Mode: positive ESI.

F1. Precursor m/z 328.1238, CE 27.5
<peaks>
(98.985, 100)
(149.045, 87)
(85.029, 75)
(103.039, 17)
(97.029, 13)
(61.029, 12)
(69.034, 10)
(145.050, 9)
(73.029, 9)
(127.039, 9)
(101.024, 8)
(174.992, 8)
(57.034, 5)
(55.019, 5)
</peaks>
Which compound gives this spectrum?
Ion C11H22NO10+, likely [M+NH4]+ of C11H18O10; structure open. Confidence 0.96.
Annotated peaks: m/z 149.045 C5H9O5+; m/z 145.050 C6H9O4+; m/z 127.039 C6H7O3+; m/z 103.039 C4H7O3+; m/z 101.024 C4H5O3+; m/z 97.029 C5H5O2+; m/z 85.029 C4H5O2+; m/z 73.029 C3H5O2+; m/z 69.034 C4H5O+; m/z 61.029 C2H5O2+; m/z 57.034 C3H5O+; m/z 55.019 C3H3O+

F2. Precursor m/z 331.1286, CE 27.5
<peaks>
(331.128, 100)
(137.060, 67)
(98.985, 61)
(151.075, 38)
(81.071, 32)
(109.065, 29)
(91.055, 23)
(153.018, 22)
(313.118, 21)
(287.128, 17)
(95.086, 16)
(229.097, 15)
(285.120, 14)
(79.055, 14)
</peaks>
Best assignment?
Ion formula probably C17H19N2O5+. Confidence 0.63.
Annotated peaks: m/z 331.128 C17H19N2O5+ precursor; m/z 313.118 C17H17N2O4+; m/z 229.097 C13H13N2O2+; m/z 153.018 C7H5O4+; m/z 151.075 C9H11O2+; m/z 137.060 C8H9O2+; m/z 109.065 C7H9O+; m/z 95.086 C7H11+; m/z 91.055 C7H7+; m/z 81.071 C6H9+; m/z 79.055 C6H7+

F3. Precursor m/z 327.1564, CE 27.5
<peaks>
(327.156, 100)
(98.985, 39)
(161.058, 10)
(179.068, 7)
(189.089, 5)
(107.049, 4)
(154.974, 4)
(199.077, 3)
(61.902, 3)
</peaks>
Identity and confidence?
Ion formula probably C18H24NaO4+. Confidence 0.72.
Annotated peaks: m/z 327.156 C18H24NaO4+ precursor; m/z 189.089 C10H14NaO2+; m/z 179.068 C8H12NaO3+; m/z 161.058 C8H10NaO2+; m/z 107.049 C7H7O+

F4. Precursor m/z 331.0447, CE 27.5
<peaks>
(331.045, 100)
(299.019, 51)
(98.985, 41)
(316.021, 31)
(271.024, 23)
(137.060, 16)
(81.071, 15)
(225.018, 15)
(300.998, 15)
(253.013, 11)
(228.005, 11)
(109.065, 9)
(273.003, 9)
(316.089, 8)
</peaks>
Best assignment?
Tentatively 3,4'-Di-O-methylellagic acid, COc1cc2c(=O)oc3c(OC)c(O)cc4c(=O)oc(c1O)c2c34 or a related isomer (C16H10O8, [M+H]+). Confidence 0.51.
Annotated peaks: m/z 331.045 C16H11O8+ precursor; m/z 316.021 C15H8O8+•
Ranked candidates for C16H10O8 [M+H]+: 0.07 3,4'-Di-O-methylellagic acid, COc1cc2c(=O)oc3c(OC)c(O)cc4c(=O)oc(c1O)c2c34; 0.03 COc1c(O)cc2c(=O)oc3c(OC)c(O)cc4c(=O)oc1c2c34; 0.90 other

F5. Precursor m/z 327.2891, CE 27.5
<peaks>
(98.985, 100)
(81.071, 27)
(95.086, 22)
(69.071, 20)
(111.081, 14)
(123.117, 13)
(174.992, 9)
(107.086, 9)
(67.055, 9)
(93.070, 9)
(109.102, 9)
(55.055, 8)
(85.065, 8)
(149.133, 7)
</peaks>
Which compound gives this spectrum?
Ion C20H39O3+, likely [M+H]+ of C20H38O3; structure open. Some main peaks are unassigned, so the spectrum may be mixed.

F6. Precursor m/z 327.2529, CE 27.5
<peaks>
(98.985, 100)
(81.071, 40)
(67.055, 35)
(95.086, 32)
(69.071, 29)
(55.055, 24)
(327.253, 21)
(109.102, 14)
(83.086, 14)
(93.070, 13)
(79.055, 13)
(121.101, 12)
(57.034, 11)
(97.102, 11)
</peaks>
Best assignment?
Ion formula C19H35O4+; adduct and structure open. Confidence 0.99.
Annotated peaks: m/z 327.253 C19H35O4+ precursor; m/z 121.101 C9H13+; m/z 109.102 C8H13+; m/z 97.102 C7H13+; m/z 95.086 C7H11+; m/z 93.070 C7H9+; m/z 83.086 C6H11+; m/z 81.071 C6H9+; m/z 79.055 C6H7+; m/z 69.071 C5H9+; m/z 67.055 C5H7+; m/z 57.034 C3H5O+; m/z 55.055 C4H7+

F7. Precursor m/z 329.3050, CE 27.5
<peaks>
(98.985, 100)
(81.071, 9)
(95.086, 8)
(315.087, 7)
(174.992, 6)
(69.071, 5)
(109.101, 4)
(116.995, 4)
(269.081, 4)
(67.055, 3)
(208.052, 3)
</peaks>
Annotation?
Ion C20H41O3+, likely [M+H]+ of C20H40O3; structure open. Some main peaks are unassigned, so the spectrum may be mixed.

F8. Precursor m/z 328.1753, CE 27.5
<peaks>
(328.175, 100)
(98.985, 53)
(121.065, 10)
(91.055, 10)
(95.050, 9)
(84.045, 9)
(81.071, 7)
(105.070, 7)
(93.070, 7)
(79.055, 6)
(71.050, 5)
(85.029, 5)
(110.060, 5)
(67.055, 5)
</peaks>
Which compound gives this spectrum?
Ion formula probably C16H26NO6+. Confidence 0.82.
Annotated peaks: m/z 328.175 C16H26NO6+ precursor; m/z 121.065 C8H9O+; m/z 110.060 C6H8NO+; m/z 105.070 C8H9+; m/z 95.050 C6H7O+; m/z 93.070 C7H9+; m/z 91.055 C7H7+; m/z 85.029 C4H5O2+; m/z 84.045 C4H6NO+; m/z 81.071 C6H9+; m/z 79.055 C6H7+; m/z 71.050 C4H7O+; m/z 67.055 C5H7+

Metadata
Source given for the study: Triadica sebifera
Instrument: Q Exactive
Project: Reference metabolome of Triadica sebifera, several tissues, redundant spectra removed
